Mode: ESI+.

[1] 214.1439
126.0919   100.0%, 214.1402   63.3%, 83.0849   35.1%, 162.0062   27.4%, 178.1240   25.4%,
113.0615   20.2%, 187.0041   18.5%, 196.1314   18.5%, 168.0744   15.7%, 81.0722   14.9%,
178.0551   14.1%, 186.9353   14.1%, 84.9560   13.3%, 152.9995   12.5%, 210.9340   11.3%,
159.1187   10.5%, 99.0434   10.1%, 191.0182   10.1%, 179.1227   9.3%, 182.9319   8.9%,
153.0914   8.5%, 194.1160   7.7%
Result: Neutral losses: 2 H2O to 178.1240. Small ions: 126.0919 C7H12NO+, 83.0849 C6H11+. Formula candidates: C11H20NO3+ (26% of fragment height). Retention time: 52 s.

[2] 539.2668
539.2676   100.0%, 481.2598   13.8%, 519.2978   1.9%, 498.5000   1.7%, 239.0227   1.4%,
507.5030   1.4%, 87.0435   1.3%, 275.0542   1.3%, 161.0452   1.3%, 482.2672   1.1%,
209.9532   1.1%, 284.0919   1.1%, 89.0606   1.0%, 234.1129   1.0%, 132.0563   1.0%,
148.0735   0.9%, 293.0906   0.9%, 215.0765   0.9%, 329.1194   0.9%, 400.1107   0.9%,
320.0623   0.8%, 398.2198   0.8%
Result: Small ions: 89.0606 C4H9O2+, 87.0435 C4H7O2+. Retention time: 56 s.

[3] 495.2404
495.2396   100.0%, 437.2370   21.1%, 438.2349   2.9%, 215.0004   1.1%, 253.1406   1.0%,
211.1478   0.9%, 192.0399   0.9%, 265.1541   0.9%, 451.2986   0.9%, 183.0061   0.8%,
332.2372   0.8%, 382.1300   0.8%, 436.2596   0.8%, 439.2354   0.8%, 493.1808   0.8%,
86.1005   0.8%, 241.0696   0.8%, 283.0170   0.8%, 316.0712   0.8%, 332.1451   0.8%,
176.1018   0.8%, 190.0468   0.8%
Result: Tentative composition C20H40NaO12+. Retention time: 43 s.
Peak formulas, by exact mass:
495.2396: precursor
253.1406: C12H22NaO4+
211.1478: C16H19+

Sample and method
Species: Homo sapiens
Instrument: maXis
Preparation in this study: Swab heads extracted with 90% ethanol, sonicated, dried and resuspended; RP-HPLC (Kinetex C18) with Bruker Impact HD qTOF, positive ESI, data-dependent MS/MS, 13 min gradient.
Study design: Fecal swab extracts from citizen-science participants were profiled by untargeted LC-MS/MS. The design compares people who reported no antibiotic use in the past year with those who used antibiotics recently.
Run details: material: feces (swab extract); method: RP C18 LC-MS/MS positive, maXis qTOF; extract: 90% ethanol
Dataset: AMG 500 antibiotics 09222016
Tags: Fecal, American Gut, antibiotic
